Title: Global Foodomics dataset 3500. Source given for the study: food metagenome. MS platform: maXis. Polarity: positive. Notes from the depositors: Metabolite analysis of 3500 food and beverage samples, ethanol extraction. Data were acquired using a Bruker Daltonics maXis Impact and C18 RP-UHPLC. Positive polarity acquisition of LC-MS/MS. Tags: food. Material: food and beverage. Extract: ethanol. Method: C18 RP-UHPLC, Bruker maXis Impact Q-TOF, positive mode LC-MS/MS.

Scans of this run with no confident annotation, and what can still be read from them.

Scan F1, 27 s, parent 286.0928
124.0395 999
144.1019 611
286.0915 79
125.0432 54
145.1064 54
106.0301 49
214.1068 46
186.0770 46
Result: Ion C12H16NO7+, likely [M+H]+ of C12H15NO7; structure open.
Peaks:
106.0301 C6H4NO+
124.0395 C6H6NO2+
186.0770 C8H12NO4+
286.0915 C12H16NO7+ precursor
Structure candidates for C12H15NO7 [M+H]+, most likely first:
O=CC(O)C(O)C(O)C(O)COC(=O)c1ccncc1 (0.30)
Buchananine, O=C(OCC1OC(O)C(O)C(O)C1O)c1cccnc1 (0.13)
(2,3,4,5,6-pentahydroxycyclohexyl) pyridine-3-carboxylate, O=C(OC1C(O)C(O)C(O)C(O)C1O)c1cccnc1 (0.04)
O=CC(O)C(O)C(O)C(O)COC(=O)c1cccnc1 (0.03)
not listed (0.50)

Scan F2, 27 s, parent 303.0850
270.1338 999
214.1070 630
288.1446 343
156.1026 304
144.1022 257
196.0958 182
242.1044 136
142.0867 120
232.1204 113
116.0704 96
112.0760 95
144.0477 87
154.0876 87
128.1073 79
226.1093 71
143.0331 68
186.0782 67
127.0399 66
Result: Best ion formula, uncertain: C14H16NaO6+. This ion alone may not settle the call. Some main peaks are unassigned, so the spectrum may be mixed.

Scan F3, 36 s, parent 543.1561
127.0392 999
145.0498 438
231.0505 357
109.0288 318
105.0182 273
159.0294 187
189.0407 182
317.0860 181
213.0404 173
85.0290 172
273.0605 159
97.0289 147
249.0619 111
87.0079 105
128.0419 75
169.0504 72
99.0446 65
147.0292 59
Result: Best ion formula, uncertain: C20H31O17+.
Peaks:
85.0290 C4H5O2+
87.0079 C3H3O3+
97.0289 C5H5O2+
99.0446 C5H7O2+
105.0182 C3H5O4+
109.0288 C6H5O2+
127.0392 C6H7O3+
145.0498 C6H9O4+
147.0292 C5H7O5+
159.0294 C6H7O5+
169.0504 C8H9O4+
189.0407 C7H9O6+
213.0404 C9H9O6+
231.0505 C9H11O7+
249.0619 C9H13O8+
273.0605 C11H13O8+

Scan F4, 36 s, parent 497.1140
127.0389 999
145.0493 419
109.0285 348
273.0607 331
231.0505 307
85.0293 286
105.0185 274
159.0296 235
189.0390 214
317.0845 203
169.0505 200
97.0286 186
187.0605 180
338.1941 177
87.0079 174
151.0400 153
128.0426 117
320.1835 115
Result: Best ion formula, uncertain: C18H25O16+.
Peaks:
85.0293 C4H5O2+
87.0079 C3H3O3+
97.0286 C5H5O2+
105.0185 C3H5O4+
109.0285 C6H5O2+
127.0389 C6H7O3+
145.0493 C6H9O4+
151.0400 C8H7O3+
159.0296 C6H7O5+
169.0505 C8H9O4+
187.0605 C8H11O5+
231.0505 C9H11O7+
273.0607 C11H13O8+

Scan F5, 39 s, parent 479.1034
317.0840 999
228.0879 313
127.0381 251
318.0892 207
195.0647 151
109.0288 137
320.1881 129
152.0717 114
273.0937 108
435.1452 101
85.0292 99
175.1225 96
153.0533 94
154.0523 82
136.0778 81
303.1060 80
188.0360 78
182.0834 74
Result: Best ion formula, uncertain: C18H23O15+. This ion alone may not settle the call.

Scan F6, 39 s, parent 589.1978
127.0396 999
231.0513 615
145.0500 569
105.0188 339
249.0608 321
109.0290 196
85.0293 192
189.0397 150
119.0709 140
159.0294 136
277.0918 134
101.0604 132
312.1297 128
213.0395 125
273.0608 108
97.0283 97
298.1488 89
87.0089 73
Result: Ion C22H37O18+, likely [M+H]+ of C22H36O18; structure open. Likely class: Organooxygen compounds.
Peaks:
85.0293 C4H5O2+
87.0089 C3H3O3+
97.0283 C5H5O2+
101.0604 C5H9O2+
105.0188 C3H5O4+
109.0290 C6H5O2+
119.0709 C5H11O3+
127.0396 C6H7O3+
145.0500 C6H9O4+
159.0294 C6H7O5+
189.0397 C7H9O6+
213.0395 C9H9O6+
231.0513 C9H11O7+
249.0608 C9H13O8+
273.0608 C11H13O8+
277.0918 C11H17O8+

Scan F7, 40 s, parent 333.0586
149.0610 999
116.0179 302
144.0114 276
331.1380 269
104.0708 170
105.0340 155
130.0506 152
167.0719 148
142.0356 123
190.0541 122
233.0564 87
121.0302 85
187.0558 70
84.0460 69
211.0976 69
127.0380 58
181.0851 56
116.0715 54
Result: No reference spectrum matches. No confident formula. Low-mass fragments fit 130.0506 C5H8NO3+, 116.0715 C5H10NO2+, 104.0708 C4H10NO2+.

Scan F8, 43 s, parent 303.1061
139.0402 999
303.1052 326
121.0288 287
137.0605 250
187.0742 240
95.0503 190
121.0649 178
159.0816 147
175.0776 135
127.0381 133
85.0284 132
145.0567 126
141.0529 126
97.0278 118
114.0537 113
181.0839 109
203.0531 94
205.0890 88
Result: Ion C11H20NaO8+, likely [M+Na]+ of C11H20O8; structure open. This scan alone may not settle the call.
Peaks:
85.0284 C4H5O2+
95.0503 C6H7O+
97.0278 C5H5O2+
121.0288 C7H5O2+
121.0649 C8H9O+
137.0605 C8H9O2+
139.0402 C7H7O3+
141.0529 C5H10NaO3+
159.0816 C11H11O+
181.0839 C8H14NaO3+
203.0531 C6H12NaO6+
303.1052 C11H20NaO8+ precursor

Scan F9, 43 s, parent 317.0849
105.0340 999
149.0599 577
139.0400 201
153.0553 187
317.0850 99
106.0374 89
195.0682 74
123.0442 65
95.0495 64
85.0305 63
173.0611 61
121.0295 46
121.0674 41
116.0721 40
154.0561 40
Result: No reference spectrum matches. No confident formula. Low-mass fragments fit 153.0553 C8H9O3+, 139.0400 C7H7O3+.

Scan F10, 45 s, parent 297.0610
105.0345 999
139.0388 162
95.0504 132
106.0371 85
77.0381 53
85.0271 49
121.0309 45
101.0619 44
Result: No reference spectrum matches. No confident formula. Low-mass fragments fit 95.0504 C6H7O+, 77.0381 C6H5+.

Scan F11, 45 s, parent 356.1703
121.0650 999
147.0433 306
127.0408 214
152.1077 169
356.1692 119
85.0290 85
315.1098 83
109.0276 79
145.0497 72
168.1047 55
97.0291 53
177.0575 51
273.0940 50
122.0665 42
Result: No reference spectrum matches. No confident formula. Low-mass fragments fit 152.1077 C9H14NO+, 97.0291 C5H5O2+, 85.0290 C4H5O2+.

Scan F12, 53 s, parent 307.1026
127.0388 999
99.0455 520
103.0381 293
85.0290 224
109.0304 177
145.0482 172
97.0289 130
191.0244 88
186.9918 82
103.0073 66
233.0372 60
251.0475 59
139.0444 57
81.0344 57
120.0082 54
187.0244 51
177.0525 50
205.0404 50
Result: Best ion formula, uncertain: C12H19O9+. This ion alone may not settle the call.
Peaks:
81.0344 C5H5O+
85.0290 C4H5O2+
97.0289 C5H5O2+
127.0388 C6H7O3+
187.0244 C7H7O6+

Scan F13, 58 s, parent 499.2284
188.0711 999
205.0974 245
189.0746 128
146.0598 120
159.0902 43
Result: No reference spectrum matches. Tentative formulas, best first: C21H36N2NaO10+ (score 0.16, explains 94%); C27H35N2O5S+ (score 0.09, explains 100%).

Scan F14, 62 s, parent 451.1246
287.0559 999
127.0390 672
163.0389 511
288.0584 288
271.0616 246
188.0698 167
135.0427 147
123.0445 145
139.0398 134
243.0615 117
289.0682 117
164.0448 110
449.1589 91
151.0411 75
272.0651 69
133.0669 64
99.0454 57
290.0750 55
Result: Ion C21H23O11+, likely [M+H]+ of C21H22O11; structure open. Likely class: Flavonoids.
Peaks:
123.0445 C7H7O2+
127.0390 C6H7O3+
139.0398 C7H7O3+
163.0389 C9H7O3+
271.0616 C15H11O5+
287.0559 C15H11O6+
Structure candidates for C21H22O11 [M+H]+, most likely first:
Astilbin, CC1OC(OC2C(=O)c3c(O)cc(O)cc3OC2c2ccc(O)c(O)c2)C(O)C(O)C1O (0.10)
OCC1OC(OC2=Cc3c(O)cc(O)cc3OC2c2ccc(O)c(O)c2)C(O)C(O)C1O (0.04)
not listed (0.86)

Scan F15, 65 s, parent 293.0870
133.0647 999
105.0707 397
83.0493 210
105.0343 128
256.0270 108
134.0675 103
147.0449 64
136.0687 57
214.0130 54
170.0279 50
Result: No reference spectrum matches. Tentative formulas, best first: C11H17O9+ (score 0.77, explains 67%). If right, neutral C11H16O9, [M+H]+. Assuming C11H17O9+: main product ions: 147.0449 C9H7O2+, 133.0647 C9H9O+, 105.0707 C8H9+, 105.0343 C7H5O+, 83.0493 C5H7O+.

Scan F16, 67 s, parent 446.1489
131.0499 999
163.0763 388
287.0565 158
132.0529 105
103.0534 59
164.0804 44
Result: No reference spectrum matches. Tentative formulas, best first: C21H25N3O6P+ (score 0.36, explains 84%).

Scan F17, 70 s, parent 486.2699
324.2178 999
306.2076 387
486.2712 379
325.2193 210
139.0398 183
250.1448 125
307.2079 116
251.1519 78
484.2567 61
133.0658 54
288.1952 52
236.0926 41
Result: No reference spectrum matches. No confident formula. Neutral losses: C6H10O5 to 324.2178, C6H12O6 to 306.2076. Low-mass fragments fit 139.0398 C7H7O3+.

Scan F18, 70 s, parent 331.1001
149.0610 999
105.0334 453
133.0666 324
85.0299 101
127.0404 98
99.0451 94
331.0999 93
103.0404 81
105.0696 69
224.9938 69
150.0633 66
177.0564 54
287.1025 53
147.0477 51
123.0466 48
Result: Best ion formula, uncertain: C12H20NaO9+. This ion alone may not settle the call.
Peaks:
99.0451 C5H7O2+
105.0334 C7H5O+
105.0696 C8H9+
127.0404 C6H7O3+
149.0610 C9H9O2+
331.0999 C12H20NaO9+ precursor

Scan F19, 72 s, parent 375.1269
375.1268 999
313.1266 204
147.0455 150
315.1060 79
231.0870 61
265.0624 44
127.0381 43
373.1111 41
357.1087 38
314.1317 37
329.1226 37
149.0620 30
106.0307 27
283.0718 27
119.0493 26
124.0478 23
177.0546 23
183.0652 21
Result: Ion C14H24NaO10+, likely [M+Na]+ of C14H24O10; structure open. This scan alone may not settle the call.
Peaks:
119.0493 C8H7O+
147.0455 C9H7O2+
177.0546 C10H9O3+
183.0652 C9H11O4+
231.0870 C10H15O6+
313.1266 C13H22NaO7+ (loss of CH2O3)
315.1060 C12H20NaO8+ (loss of C2H4O2)
329.1226 C13H22NaO8+ (loss of CH2O2)
375.1268 C14H24NaO10+ precursor
Structure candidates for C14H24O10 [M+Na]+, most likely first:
CCOC1OC(COC(=O)CC(C)(O)CC(=O)O)C(O)C(O)C1O (0.26)
CCOC1OC(CO)C(OC(=O)CC(C)(O)CC(=O)O)C(O)C1O (0.07)
not listed (0.67)

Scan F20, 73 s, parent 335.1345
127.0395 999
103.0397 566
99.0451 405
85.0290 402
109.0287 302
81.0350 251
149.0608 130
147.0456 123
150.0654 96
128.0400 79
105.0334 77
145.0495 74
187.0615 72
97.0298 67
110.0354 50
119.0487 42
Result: Ion C14H23O9+, likely [M+H]+ of C14H22O9; structure open.
Peaks:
85.0290 C4H5O2+
99.0451 C5H7O2+
103.0397 C4H7O3+
105.0334 C7H5O+
109.0287 C6H5O2+
119.0487 C8H7O+
127.0395 C6H7O3+
145.0495 C6H9O4+
149.0608 C9H9O2+
187.0615 C8H11O5+

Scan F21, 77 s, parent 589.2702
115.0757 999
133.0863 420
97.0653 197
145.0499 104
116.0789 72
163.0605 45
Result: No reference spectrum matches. Tentative formulas, best first: C28H45O11S+ (score 0.48, explains 86%). Low-mass fragments fit 97.0653 C6H9O+.

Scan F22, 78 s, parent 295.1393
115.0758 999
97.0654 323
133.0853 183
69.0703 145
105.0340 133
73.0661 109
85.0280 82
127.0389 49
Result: Ion C12H23O8+, likely [M+H]+ of C12H22O8; structure open.
Peaks:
69.0703 C5H9+
73.0661 C4H9O+
85.0280 C4H5O2+
97.0654 C6H9O+
105.0340 C7H5O+
115.0758 C6H11O2+
127.0389 C6H7O3+

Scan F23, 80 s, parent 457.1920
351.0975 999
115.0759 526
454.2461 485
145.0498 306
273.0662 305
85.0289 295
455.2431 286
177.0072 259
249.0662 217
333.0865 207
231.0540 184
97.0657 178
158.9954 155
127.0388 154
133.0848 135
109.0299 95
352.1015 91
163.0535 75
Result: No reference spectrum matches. No confident formula. Neutral losses: C12H20O10 to 133.0848. Low-mass fragments fit 115.0759 C6H11O2+, 97.0657 C6H9O+, 85.0289 C4H5O2+.

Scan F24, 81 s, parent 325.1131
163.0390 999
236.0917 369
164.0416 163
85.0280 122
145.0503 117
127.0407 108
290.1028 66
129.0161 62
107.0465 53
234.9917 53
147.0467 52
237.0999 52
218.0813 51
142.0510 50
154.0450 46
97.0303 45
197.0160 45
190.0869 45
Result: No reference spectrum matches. No confident formula. Neutral losses: C6H12O6 to 145.0503. Low-mass fragments fit 142.0510 C6H8NO3+, 85.0280 C4H5O2+.

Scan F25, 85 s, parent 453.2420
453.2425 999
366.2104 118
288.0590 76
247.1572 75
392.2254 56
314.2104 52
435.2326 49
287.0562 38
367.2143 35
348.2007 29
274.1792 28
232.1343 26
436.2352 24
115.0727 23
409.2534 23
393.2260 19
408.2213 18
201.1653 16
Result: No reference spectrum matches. Tentative formulas, best first: C23H37N2O5S+ (score 0.25, explains 72%). Neutral losses: H2O to 435.2326, CO2 to 409.2534, CH3NO to 408.2213.
